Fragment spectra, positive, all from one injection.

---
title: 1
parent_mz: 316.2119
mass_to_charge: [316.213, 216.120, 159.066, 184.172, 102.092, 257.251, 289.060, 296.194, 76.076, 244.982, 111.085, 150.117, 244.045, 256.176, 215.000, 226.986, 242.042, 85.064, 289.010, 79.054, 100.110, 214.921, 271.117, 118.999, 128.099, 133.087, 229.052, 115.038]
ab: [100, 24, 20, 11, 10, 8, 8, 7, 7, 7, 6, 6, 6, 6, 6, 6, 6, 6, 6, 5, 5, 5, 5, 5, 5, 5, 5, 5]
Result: Likely formula C16H29NO5 ([M+H]+, ion C16H30NO5+). It comes off at 0.3 min.

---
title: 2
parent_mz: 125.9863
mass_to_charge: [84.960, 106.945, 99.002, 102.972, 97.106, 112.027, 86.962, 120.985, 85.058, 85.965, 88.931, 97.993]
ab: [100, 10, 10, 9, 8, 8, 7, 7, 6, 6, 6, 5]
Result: Reads as inorganic or metal-containing ion. (p = 0.80). It comes off at 0.3 min.

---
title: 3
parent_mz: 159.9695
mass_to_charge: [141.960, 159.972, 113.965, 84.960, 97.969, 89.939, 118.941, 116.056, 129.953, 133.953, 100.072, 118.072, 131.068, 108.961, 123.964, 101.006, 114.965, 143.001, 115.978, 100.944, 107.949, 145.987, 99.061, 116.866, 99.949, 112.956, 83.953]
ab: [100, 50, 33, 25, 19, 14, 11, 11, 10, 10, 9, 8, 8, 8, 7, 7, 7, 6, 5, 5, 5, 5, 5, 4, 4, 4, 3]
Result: Reads as inorganic or metal-containing ion. (p = 0.65). It comes off at 0.3 min.

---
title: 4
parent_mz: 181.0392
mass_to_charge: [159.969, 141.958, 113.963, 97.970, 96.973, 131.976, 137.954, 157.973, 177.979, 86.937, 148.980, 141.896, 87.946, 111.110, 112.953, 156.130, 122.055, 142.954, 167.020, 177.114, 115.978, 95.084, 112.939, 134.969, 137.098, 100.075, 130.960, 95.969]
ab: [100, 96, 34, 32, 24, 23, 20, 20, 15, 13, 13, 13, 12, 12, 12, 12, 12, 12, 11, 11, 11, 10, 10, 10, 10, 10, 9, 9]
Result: Reads as inorganic or metal-containing ion. (p = 0.65). It comes off at 0.5 min.

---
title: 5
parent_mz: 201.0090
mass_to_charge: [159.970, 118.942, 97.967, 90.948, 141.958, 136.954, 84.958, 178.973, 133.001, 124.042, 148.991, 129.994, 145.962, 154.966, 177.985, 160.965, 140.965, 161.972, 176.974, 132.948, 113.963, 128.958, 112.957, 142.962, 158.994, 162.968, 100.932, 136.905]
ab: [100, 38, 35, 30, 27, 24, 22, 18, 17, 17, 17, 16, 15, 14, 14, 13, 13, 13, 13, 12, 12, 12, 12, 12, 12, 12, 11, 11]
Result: Reads as inorganic or metal-containing ion. (p = 0.65). It comes off at 0.6 min.

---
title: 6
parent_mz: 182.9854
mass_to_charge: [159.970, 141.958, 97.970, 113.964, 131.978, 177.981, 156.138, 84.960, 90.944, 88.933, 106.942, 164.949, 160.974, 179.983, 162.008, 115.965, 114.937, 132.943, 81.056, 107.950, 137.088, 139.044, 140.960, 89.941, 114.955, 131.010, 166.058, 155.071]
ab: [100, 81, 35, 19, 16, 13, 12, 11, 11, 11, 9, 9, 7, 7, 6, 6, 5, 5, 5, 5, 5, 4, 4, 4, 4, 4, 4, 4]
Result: Reads as inorganic or metal-containing ion. (p = 0.80). It comes off at 0.6 min.

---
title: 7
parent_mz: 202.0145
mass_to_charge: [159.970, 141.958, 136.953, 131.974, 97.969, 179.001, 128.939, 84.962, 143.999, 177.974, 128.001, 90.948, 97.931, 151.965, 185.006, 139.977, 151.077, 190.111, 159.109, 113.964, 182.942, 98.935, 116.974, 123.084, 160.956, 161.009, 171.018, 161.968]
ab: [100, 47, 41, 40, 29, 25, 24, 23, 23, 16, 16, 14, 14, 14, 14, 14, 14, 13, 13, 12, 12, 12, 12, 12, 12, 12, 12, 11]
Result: Reads as inorganic or metal-containing ion. (p = 0.65). It comes off at 0.6 min.

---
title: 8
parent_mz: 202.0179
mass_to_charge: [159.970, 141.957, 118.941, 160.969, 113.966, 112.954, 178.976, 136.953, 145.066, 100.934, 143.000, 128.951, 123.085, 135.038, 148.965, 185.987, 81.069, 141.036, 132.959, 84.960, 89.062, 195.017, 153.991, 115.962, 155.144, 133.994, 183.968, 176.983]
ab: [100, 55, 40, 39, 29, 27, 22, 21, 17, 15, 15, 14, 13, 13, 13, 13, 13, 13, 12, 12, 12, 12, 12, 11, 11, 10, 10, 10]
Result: Reads as inorganic or metal-containing ion. (p = 0.65). It comes off at 0.7 min.

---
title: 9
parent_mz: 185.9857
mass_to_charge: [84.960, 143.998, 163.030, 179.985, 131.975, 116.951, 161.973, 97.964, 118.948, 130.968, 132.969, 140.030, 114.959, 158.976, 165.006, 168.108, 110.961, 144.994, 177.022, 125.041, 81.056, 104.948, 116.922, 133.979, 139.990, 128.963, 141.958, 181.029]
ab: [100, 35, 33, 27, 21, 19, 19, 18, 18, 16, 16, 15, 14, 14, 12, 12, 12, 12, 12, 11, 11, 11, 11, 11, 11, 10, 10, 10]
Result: Reads as inorganic or metal-containing ion. (p = 0.65). It comes off at 0.8 min.

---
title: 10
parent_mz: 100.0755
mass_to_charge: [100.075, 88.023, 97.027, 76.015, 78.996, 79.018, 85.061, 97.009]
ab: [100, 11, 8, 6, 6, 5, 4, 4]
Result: Ion formula probably C5H10NO+. This scan alone may not settle the call. It comes off at 0.8 min.

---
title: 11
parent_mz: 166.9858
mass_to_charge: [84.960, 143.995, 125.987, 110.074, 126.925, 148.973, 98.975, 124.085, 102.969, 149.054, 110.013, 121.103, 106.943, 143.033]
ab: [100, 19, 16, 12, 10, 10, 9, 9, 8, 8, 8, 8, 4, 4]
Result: Reads as inorganic or metal-containing ion. This scan alone may not settle the call. (p = 0.77). It comes off at 0.8 min.

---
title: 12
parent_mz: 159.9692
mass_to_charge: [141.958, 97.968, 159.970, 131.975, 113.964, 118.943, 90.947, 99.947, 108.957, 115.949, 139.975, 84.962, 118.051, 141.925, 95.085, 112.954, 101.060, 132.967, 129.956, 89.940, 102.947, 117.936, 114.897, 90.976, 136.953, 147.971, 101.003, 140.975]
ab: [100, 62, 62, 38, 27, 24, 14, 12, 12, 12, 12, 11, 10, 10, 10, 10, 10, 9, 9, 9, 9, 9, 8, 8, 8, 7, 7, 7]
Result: Reads as inorganic or metal-containing ion. (p = 0.80). It comes off at 0.9 min.

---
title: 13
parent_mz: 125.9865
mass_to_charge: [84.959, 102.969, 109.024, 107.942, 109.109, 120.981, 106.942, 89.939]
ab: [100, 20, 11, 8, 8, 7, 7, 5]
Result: Likely calcium adduct ion: CaC3H4NO2+. (p = 0.65). It comes off at 0.9 min.

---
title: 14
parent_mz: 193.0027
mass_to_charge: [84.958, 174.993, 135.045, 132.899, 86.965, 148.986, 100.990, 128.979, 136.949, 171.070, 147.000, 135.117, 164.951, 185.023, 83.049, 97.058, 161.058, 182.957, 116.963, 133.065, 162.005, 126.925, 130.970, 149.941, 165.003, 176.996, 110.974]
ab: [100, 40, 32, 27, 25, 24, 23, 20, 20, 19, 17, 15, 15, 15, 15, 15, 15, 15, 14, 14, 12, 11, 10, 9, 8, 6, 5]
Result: Neutral losses: H2O to 174.993. No confident formula. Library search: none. It comes off at 1.0 min.

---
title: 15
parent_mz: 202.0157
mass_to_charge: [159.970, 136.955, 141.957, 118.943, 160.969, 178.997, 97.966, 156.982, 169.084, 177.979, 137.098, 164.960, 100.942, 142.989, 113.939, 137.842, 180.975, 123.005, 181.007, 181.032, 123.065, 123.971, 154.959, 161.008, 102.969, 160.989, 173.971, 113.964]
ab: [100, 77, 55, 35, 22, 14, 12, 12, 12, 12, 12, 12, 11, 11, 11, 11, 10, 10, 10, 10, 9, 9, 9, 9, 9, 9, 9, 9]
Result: Reads as inorganic or metal-containing ion. (p = 0.65). It comes off at 1.0 min.

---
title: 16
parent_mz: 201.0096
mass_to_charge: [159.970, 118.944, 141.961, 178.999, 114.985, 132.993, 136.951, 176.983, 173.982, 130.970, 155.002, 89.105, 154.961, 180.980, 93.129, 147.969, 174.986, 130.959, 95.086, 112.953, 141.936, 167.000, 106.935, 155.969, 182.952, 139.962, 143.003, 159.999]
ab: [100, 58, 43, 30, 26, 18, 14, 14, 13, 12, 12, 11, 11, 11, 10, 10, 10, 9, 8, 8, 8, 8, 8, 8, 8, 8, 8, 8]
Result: Reads as inorganic or metal-containing ion. (p = 0.65). It comes off at 1.0 min.

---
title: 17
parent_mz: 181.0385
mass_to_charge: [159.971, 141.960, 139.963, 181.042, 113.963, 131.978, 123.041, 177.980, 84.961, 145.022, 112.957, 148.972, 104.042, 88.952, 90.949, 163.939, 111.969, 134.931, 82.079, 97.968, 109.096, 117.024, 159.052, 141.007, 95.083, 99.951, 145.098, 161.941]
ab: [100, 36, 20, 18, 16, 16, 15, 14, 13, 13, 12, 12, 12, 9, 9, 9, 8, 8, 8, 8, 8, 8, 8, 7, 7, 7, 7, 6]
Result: Reads as inorganic or metal-containing ion. (p = 0.65). It comes off at 1.1 min.

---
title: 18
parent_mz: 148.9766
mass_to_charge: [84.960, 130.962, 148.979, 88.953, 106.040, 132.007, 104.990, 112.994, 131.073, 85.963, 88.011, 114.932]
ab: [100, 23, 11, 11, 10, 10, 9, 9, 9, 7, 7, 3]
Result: Reads as inorganic or metal-containing ion. (p = 0.80). It comes off at 1.1 min.

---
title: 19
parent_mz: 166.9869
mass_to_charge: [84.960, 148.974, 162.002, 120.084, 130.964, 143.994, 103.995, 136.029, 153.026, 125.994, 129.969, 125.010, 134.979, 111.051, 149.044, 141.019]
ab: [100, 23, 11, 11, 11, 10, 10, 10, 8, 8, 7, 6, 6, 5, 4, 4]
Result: Reads as inorganic or metal-containing ion. (p = 0.80). It comes off at 1.3 min.

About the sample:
Acquired on: maXis 4G
Run type: blank
Dataset: Nobel twin study blood plasma
Tags: blood, serum, twins, NAFLD, Cirrhosis
